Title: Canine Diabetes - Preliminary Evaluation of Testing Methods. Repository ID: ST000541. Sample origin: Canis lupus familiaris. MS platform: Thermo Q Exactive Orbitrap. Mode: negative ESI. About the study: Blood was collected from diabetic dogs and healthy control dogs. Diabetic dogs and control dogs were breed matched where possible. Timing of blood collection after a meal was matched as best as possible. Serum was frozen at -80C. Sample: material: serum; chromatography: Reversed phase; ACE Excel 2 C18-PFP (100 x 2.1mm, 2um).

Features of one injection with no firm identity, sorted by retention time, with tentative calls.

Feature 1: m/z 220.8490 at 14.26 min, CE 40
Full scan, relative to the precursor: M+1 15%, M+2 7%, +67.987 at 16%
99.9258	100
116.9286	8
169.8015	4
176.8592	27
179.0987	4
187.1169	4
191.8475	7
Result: Likely inorganic or metal-containing ion. Estimated probability 0.80.

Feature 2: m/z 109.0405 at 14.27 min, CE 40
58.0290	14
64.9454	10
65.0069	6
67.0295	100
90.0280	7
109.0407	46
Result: Ion C5H5N2O-, likely [M-H]- of C5H6N2O; structure open. A better scan would help confirm this. Estimated probability 0.92.
Candidates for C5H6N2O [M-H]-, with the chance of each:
- N-[(Z)-2-cyanoethenyl]acetamide, CC(=O)NC=CC#N 39%
- N-(1-cyanoethenyl)acetamide, C=C(C#N)NC(C)=O 7%
- none of these 54%
Peaks:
- 67.0295 C3H3N2-
- 109.0407 precursor

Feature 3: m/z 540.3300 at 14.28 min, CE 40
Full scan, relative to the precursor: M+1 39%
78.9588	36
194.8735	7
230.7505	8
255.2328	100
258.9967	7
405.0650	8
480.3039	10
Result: Likely the lipid LPC 16:0 (C24H50NO7P, [M+HCOO]-). Estimated probability 0.76.
Peaks:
- 78.9588 O3P-
- 255.2328 C16H31O2-

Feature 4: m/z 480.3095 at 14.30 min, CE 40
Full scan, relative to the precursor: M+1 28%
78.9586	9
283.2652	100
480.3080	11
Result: Likely the lipid LPE 18:0 (C23H48NO7P, [M-H]-). Estimated probability 0.72.
Peaks:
- 78.9586 O3P-
- 283.2652 C18H35O2-
- 480.3080 precursor

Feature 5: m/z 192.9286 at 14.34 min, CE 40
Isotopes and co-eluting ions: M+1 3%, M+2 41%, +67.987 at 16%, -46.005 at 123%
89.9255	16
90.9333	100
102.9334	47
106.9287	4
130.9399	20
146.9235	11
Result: Likely inorganic or metal-containing ion. Estimated probability 0.80.

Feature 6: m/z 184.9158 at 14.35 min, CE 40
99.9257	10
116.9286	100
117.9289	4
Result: Likely inorganic or metal-containing ion. Estimated probability 0.80.

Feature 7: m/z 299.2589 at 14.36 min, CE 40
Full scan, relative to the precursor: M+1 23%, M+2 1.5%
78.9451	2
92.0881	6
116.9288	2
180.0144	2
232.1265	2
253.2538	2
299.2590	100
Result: Tentative composition C18H35O3-.

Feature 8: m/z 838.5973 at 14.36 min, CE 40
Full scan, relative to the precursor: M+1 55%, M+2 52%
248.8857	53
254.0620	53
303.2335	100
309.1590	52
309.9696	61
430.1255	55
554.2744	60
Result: Tentative composition C47H85NO9P-. A better scan would help confirm this.

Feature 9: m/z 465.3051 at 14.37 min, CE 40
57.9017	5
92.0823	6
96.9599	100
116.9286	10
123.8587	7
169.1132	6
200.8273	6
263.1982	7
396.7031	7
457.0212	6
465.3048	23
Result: Tentatively cholesterol sulfate, CC(C)CCCC(C)C1CCC2C3CC=C4CC(OS(=O)(=O)O)CCC4(C)C3CCC12C (C27H46O4S, [M-H]-). Estimated probability 0.53.
Candidates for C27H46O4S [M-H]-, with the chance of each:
- cholesterol sulfate, CC(C)CCCC(C)C1CCC2C3CC=C4CC(OS(=O)(=O)O)CCC4(C)C3CCC12C 53%
- none of these 47%
Peaks:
- 96.9599 HO4S-
- 465.3048 precursor

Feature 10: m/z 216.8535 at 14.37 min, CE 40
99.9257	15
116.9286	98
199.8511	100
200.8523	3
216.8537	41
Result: Likely inorganic or metal-containing ion. Estimated probability 0.80.

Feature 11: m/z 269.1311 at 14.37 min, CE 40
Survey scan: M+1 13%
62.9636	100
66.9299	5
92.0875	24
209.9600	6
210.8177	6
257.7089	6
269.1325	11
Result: Tentative composition C14H22O3P-. Estimated probability 0.50.

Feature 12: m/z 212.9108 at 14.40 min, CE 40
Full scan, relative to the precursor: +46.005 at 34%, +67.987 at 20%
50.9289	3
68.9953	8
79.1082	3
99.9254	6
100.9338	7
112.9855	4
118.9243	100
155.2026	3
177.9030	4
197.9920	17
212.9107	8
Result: Likely inorganic or metal-containing ion. Estimated probability 0.80.

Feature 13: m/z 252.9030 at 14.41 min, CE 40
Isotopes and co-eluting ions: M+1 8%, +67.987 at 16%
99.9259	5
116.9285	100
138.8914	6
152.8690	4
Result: Likely inorganic or metal-containing ion. Estimated probability 0.80.

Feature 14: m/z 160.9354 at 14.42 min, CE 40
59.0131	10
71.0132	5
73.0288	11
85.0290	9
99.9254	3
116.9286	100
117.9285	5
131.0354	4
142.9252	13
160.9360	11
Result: Likely inorganic or metal-containing ion. Estimated probability 0.80.

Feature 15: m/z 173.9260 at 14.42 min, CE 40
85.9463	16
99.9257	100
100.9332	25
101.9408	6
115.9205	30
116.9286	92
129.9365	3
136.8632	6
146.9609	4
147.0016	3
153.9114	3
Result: Likely inorganic or metal-containing ion. Estimated probability 0.80.

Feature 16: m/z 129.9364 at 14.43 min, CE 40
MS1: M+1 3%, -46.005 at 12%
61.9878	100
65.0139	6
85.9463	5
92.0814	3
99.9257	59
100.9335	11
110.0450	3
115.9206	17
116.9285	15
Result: Likely inorganic or metal-containing ion. Estimated probability 0.80.

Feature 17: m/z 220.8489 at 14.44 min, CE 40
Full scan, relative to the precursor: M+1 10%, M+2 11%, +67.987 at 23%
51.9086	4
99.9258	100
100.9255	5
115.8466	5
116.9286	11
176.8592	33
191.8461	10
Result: Likely inorganic or metal-containing ion. Estimated probability 0.80.

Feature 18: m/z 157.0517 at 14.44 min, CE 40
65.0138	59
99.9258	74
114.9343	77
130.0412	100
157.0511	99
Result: Ion C8H5N4-, likely [M-H]- of C8H6N4; structure open. A better scan would help confirm this. Estimated probability 0.87.
Candidates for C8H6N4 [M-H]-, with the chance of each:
- [3-(cyanoamino)phenyl]cyanamide, N#CNc1cccc(NC#N)c1 12%
- [2-(cyanoamino)phenyl]cyanamide, N#CNc1ccccc1NC#N 7%
- none of these 81%
Peaks:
- 65.0138 C3HN2-
- 130.0412 C7H4N3-
- 157.0511 precursor

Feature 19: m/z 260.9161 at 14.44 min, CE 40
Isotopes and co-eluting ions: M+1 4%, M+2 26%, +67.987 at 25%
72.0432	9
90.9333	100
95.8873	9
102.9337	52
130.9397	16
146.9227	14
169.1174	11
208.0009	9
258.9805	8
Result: Likely inorganic or metal-containing ion. Estimated probability 0.80.

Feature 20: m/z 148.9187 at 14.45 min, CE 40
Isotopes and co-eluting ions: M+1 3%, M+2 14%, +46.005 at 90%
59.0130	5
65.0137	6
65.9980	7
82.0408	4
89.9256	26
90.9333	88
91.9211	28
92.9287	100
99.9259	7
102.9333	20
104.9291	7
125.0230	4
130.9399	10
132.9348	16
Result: Likely inorganic or metal-containing ion. Estimated probability 0.80.

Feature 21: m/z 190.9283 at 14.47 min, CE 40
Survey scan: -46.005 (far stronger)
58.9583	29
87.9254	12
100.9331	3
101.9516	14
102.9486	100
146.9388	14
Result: Likely inorganic or metal-containing ion. Estimated probability 0.80.

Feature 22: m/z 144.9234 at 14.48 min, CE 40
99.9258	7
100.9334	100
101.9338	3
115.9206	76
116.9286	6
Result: Likely inorganic or metal-containing ion. Estimated probability 0.80.

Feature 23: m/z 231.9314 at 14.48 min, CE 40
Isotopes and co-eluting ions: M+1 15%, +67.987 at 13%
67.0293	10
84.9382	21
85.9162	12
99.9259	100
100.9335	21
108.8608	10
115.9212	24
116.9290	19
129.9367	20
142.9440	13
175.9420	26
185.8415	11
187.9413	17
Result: Likely inorganic or metal-containing ion. Estimated probability 0.80.

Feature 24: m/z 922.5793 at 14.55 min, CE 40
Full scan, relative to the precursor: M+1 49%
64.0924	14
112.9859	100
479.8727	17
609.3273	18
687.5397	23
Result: Tentative composition C48H86NNaO12P-. Another ion of the same compound would help confirm this. Estimated probability 0.65.
Peaks:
- 112.9859 C2H2NaO4-
- 687.5397 C37H76NaO9-

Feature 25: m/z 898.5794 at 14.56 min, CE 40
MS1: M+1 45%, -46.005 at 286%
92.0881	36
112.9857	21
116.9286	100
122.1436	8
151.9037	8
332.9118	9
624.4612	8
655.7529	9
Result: Tentative composition C48H85NO12P-. Another ion of the same compound would help confirm this. Some main peaks are unassigned, so the spectrum may be mixed.

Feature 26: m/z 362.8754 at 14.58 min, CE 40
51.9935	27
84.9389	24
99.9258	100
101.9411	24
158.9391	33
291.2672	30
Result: Likely inorganic or metal-containing ion. Estimated probability 0.65.

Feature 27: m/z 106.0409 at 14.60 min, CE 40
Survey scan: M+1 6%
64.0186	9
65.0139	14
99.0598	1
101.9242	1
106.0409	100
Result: Ion C5H4N3-, likely [M-H]- of C5H5N3; structure open. Estimated probability 0.84.
Peaks:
- 64.0186 C4H2N-
- 65.0139 C3HN2-
- 106.0409 precursor

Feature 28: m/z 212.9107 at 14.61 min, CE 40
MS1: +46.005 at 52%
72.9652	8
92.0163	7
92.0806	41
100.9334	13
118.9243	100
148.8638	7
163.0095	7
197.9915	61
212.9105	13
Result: Likely inorganic or metal-containing ion. A better scan would help confirm this. Estimated probability 0.78.

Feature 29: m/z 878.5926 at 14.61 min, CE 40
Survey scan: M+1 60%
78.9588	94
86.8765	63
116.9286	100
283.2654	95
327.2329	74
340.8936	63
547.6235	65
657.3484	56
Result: Tentative composition C49H85NO10P-. A better scan would help confirm this.
